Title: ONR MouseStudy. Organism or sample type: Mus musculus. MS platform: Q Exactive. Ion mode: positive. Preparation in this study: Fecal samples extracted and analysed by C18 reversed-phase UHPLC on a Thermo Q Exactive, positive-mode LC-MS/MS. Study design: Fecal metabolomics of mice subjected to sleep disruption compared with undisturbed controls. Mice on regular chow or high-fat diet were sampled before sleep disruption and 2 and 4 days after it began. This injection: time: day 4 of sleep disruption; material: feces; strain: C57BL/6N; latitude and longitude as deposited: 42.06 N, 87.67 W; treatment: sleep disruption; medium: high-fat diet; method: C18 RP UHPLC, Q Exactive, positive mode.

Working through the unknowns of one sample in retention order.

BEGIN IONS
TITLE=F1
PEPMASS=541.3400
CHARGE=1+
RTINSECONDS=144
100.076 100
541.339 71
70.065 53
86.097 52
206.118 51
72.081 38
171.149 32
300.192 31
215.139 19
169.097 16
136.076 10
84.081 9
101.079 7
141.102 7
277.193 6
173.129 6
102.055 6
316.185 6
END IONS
C30H45N4O5+; most likely C30H44N4O5 as [M+H]+. No structure assigned. Class: Phenols. A better scan would help confirm this.
Candidates for C30H44N4O5 [M+H]+, with the chance of each: CC(=O)NCCCNCCCCN(CCCNC(=O)CCc1ccc(O)cc1)C(=O)CCc1ccc(O)cc1 (in silico), p=14%; something else, p=86%
Annotated peaks: 70.065 = C4H8N+; 72.081 = C4H10N+; 84.081 = C5H10N+; 86.097 = C5H12N+; 100.076 = C5H10NO+; 102.055 = C4H8NO2+; 136.076 = C8H10NO+; 141.102 = C7H13N2O+; 169.097 = C8H13N2O2+; 171.149 = C9H19N2O+; 173.129 = C8H17N2O2+; 206.118 = C12H16NO2+; 215.139 = C10H19N2O3+; 277.193 = C16H25N2O2+; 300.192 = C14H26N3O4+; 316.185 = C14H26N3O5+; 541.339 = C30H45N4O5+ precursor

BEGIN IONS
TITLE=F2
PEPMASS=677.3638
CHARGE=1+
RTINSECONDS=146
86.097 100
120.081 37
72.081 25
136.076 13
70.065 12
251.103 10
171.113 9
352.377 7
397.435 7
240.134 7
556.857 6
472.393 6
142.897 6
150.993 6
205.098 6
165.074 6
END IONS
By mass alone: 120.081 C8H10N+, 86.097 C5H12N+, 72.081 C4H10N+, 70.065 C4H8N+. Commonly read as 120.081 (phenylalanine immonium), 86.097 (leucine or isoleucine immonium), though other structures fit. No confident formula. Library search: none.

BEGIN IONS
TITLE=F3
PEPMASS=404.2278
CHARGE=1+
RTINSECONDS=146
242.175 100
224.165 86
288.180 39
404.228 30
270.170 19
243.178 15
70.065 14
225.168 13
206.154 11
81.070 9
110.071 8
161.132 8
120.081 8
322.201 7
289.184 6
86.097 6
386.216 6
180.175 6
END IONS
C19H34NO8+; most likely C19H33NO8 as [M+H]+. No structure assigned.
Annotated peaks: 70.065 = C4H8N+; 81.070 = C6H9+; 86.097 = C5H12N+; 120.081 = C8H10N+; 161.132 = C12H17+; 180.175 = C12H22N+; 206.154 = C13H20NO+; 224.165 = C13H22NO2+; 242.175 = C13H24NO3+; 270.170 = C14H24NO4+; 288.180 = C14H26NO5+; 322.201 = C18H28NO4+; 386.216 = C19H32NO7+; 404.228 = C19H34NO8+ precursor

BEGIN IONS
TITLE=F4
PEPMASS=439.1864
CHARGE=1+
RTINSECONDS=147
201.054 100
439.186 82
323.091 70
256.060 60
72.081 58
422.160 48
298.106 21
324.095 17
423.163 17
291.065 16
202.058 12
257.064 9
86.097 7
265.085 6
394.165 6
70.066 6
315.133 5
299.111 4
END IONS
C24H27N2O6+; most likely C24H26N2O6 as [M+H]+. No structure assigned.
Annotated peaks: 70.066 = C4H8N+; 72.081 = C4H10N+; 86.097 = C5H12N+; 201.054 = C12H9O3+; 256.060 = C14H10NO4+; 265.085 = C17H13O3+; 291.065 = C18H11O4+; 298.106 = C17H16NO4+; 315.133 = C17H19N2O4+; 323.091 = C19H15O5+; 394.165 = C23H24NO5+; 422.160 = C24H24NO6+; 439.186 = C24H27N2O6+ precursor

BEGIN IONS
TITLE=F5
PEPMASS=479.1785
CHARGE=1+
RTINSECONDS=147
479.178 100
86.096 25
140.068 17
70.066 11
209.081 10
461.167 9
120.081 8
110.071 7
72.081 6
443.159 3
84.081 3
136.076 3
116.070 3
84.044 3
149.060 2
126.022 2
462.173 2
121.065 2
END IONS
Neutral losses: H2O to 461.167, 2 H2O to 443.159. By mass alone: 120.081 C8H10N+, 116.070 C5H10NO2+, 86.096 C5H12N+, 84.081 C5H10N+, 84.044 C4H6NO+, 72.081 C4H10N+, 70.066 C4H8N+. Commonly read as 120.081 (phenylalanine immonium), 86.096 (leucine or isoleucine immonium), 70.066 (proline immonium), though other structures fit. Ranked ion formulas (unconfirmed): C24H28N2NaO7+, score 0.11; C21H27N4O9+, score 0.09. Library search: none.

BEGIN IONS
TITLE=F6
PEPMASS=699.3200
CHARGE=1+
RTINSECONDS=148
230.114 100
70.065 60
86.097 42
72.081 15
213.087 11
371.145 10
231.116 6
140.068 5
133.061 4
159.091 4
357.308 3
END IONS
By mass alone: 86.097 C5H12N+, 72.081 C4H10N+, 70.065 C4H8N+. Commonly read as 86.097 (leucine or isoleucine immonium), 70.065 (proline immonium), though other structures fit. No confident formula. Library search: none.

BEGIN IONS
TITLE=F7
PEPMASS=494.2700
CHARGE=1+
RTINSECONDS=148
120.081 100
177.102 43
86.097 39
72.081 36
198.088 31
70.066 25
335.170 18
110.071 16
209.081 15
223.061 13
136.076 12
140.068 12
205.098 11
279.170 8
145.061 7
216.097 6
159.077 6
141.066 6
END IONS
By mass alone: 120.081 C8H10N+, 86.097 C5H12N+, 72.081 C4H10N+, 70.066 C4H8N+. Commonly read as 120.081 (phenylalanine immonium), 86.097 (leucine or isoleucine immonium), 70.066 (proline immonium), though other structures fit. No confident formula. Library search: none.

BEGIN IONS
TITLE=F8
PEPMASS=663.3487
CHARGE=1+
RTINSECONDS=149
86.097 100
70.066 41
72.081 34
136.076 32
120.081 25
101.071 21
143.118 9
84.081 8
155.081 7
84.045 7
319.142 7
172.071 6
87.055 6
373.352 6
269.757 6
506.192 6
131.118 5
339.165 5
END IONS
By mass alone: 120.081 C8H10N+, 101.071 C4H9N2O+, 87.055 C3H7N2O+, 86.097 C5H12N+, 84.081 C5H10N+, 84.045 C4H6NO+, 72.081 C4H10N+, 70.066 C4H8N+. Commonly read as 120.081 (phenylalanine immonium), 86.097 (leucine or isoleucine immonium), 70.066 (proline immonium), though other structures fit. No confident formula. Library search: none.

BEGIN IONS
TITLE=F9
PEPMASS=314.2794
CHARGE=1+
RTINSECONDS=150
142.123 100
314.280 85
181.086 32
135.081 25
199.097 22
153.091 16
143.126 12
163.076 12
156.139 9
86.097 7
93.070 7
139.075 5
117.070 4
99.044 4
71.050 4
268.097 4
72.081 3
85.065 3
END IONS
By mass alone: 156.139 C9H18NO+, 93.070 C7H9+, 86.097 C5H12N+. No confident formula. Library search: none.

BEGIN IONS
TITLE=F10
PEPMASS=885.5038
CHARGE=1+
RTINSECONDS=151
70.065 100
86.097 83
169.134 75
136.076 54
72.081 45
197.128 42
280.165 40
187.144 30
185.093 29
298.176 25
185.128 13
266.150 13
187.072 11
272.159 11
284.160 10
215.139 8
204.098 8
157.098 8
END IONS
By mass alone: 86.097 C5H12N+, 72.081 C4H10N+, 70.065 C4H8N+. Commonly read as 86.097 (leucine or isoleucine immonium), 70.065 (proline immonium), though other structures fit. No confident formula. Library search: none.

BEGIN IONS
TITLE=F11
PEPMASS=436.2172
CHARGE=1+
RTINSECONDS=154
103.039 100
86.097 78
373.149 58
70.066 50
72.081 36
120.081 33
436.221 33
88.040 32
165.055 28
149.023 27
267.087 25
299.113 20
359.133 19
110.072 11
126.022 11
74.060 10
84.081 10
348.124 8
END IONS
By mass alone: 120.081 C8H10N+, 103.039 C4H7O3+, 88.040 C3H6NO2+, 86.097 C5H12N+, 84.081 C5H10N+, 74.060 C3H8NO+, 72.081 C4H10N+, 70.066 C4H8N+. Commonly read as 120.081 (phenylalanine immonium), 86.097 (leucine or isoleucine immonium), 70.066 (proline immonium), though other structures fit. No confident formula. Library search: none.

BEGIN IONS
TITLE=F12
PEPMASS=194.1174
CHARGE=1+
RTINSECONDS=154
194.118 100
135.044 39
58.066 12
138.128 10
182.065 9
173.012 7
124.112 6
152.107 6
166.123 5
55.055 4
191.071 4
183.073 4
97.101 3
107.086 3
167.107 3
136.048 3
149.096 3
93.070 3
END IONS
C11H16NO2+; most likely C11H15NO2 as [M+H]+. No structure assigned.
Annotated peaks: 55.055 = C4H7+; 58.066 = C3H8N+; 93.070 = C7H9+; 97.101 = C7H13+; 107.086 = C8H11+; 124.112 = C8H14N+; 135.044 = C8H7O2+; 138.128 = C9H16N+; 149.096 = C10H13O+; 152.107 = C9H14NO+; 166.123 = C10H16NO+; 167.107 = C10H15O2+; 194.118 = C11H16NO2+ precursor

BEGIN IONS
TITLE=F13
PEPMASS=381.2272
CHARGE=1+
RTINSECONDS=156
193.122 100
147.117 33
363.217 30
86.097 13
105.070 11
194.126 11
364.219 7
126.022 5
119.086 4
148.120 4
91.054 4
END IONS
Neutral losses: H2O to 363.217. By mass alone: 147.117 C11H15+, 105.070 C8H9+, 86.097 C5H12N+. Ranked ion formulas (unconfirmed): C22H29N4O2+, score 0.35. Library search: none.

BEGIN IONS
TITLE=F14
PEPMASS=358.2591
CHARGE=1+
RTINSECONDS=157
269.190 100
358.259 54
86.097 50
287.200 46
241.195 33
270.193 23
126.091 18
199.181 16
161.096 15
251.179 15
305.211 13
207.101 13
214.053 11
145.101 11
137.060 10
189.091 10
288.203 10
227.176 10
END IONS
Ranked ion formulas (unconfirmed): C19H36NO5+, score 0.77. The first would be C19H35NO5 as [M+H]+. If C19H36NO5+: fragments: 305.211 C19H29O3+, 287.200 C19H27O2+, 269.190 C19H25O+, 241.195 C18H25+, 189.091 C12H13O2+, 161.096 C11H13O+, 145.101 C11H13+, 137.060 C8H9O2+, 126.091 C7H12NO+, 86.097 C5H12N+. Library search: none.

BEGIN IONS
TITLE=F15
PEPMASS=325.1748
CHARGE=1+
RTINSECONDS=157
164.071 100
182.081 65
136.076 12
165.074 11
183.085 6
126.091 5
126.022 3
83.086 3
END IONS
Tentative composition C16H25N2O5+. This ion alone may not settle the call.
Annotated peaks: 126.091 = C7H12NO+; 136.076 = C8H10NO+; 164.071 = C9H10NO2+; 182.081 = C9H12NO3+

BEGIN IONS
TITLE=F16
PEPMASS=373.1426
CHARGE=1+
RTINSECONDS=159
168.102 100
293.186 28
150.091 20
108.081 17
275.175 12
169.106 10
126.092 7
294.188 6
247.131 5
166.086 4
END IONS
Neutral losses: SO3 to 293.186. By mass alone: 108.081 C7H10N+. Ranked ion formulas (unconfirmed): C16H25N2O6S+, score 0.14. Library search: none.

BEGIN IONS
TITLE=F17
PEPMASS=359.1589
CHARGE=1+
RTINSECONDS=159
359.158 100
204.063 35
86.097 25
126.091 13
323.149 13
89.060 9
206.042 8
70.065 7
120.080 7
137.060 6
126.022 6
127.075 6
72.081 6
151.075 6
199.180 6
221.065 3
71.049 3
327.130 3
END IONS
Tentative composition C17H24N2NaO5+. A better scan would help confirm this.
Annotated peaks: 70.065 = C4H8N+; 71.049 = C4H7O+; 72.081 = C4H10N+; 86.097 = C5H12N+; 120.080 = C8H10N+; 126.091 = C7H12NO+; 127.075 = C7H11O2+; 137.060 = C8H9O2+; 151.075 = C9H11O2+; 204.063 = C9H11NNaO3+; 206.042 = C8H9NNaO4+; 327.130 = C16H20N2NaO4+; 359.158 = C17H24N2NaO5+ precursor

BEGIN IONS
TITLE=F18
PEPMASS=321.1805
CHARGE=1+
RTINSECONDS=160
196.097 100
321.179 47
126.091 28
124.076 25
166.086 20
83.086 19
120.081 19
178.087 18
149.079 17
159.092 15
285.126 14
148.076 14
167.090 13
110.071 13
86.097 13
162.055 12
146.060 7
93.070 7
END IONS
Ranked ion formulas (unconfirmed): C17H25N2O4+, score 0.79. The first would be C17H24N2O4 as [M+H]+. If C17H25N2O4+: peaks explained: 196.097 C10H14NO3+, 178.087 C10H12NO2+, 166.086 C9H12NO2+, 162.055 C9H8NO2+, 159.092 C10H11N2+, 148.076 C9H10NO+, 146.060 C9H8NO+, 126.091 C7H12NO+, 124.076 C7H10NO+, 120.081 C8H10N+, 93.070 C7H9+, 86.097 C5H12N+, 83.086 C6H11+. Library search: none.

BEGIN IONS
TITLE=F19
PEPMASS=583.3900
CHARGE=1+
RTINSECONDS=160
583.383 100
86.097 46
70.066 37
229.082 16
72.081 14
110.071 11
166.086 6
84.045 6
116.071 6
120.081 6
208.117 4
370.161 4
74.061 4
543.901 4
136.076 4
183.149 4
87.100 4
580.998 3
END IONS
By mass alone: 120.081 C8H10N+, 116.071 C5H10NO2+, 86.097 C5H12N+, 84.045 C4H6NO+, 74.061 C3H8NO+, 72.081 C4H10N+, 70.066 C4H8N+. Commonly read as 86.097 (leucine or isoleucine immonium), 70.066 (proline immonium), though other structures fit. No confident formula. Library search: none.

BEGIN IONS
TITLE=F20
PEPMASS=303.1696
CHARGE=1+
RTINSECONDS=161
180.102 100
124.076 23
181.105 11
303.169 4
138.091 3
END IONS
Tentative composition C17H23N2O3+.
Annotated peaks: 124.076 = C7H10NO+; 180.102 = C10H14NO2+; 303.169 = C17H23N2O3+ precursor

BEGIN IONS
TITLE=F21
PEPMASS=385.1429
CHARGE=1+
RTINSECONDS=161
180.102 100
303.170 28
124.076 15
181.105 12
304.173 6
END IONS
Ranked ion formulas (unconfirmed): C17H25N2O6S+, score 0.22. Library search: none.

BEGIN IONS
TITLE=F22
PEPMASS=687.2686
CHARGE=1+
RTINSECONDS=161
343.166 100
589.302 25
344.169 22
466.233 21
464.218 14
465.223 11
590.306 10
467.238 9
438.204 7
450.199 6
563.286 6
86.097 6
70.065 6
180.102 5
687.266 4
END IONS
By mass alone: 86.097 C5H12N+, 70.065 C4H8N+. No confident formula. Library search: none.

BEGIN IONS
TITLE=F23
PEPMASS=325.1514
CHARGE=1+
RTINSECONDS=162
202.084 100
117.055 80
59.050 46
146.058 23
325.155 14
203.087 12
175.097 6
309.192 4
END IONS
Tentative composition C17H22N2NaO3+. A better scan would help confirm this.
Annotated peaks: 59.050 = C3H7O+; 117.055 = C5H9O3+; 146.058 = C7H9NNaO+; 202.084 = C10H13NNaO2+; 325.155 = C17H22N2NaO3+ precursor

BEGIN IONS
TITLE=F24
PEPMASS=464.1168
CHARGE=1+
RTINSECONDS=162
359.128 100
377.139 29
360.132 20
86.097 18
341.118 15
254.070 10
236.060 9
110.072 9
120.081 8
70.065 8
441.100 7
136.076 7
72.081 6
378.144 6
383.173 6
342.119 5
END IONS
By mass alone: 120.081 C8H10N+, 86.097 C5H12N+, 72.081 C4H10N+, 70.065 C4H8N+. Commonly read as 86.097 (leucine or isoleucine immonium), though other structures fit. No confident formula. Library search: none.

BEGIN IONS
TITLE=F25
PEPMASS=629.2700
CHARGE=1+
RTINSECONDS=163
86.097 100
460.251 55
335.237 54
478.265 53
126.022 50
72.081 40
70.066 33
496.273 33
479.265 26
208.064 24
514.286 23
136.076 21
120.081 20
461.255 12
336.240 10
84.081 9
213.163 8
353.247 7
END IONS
By mass alone: 120.081 C8H10N+, 86.097 C5H12N+, 84.081 C5H10N+, 72.081 C4H10N+, 70.066 C4H8N+. Commonly read as 120.081 (phenylalanine immonium), 86.097 (leucine or isoleucine immonium), 70.066 (proline immonium), though other structures fit. No confident formula. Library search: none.
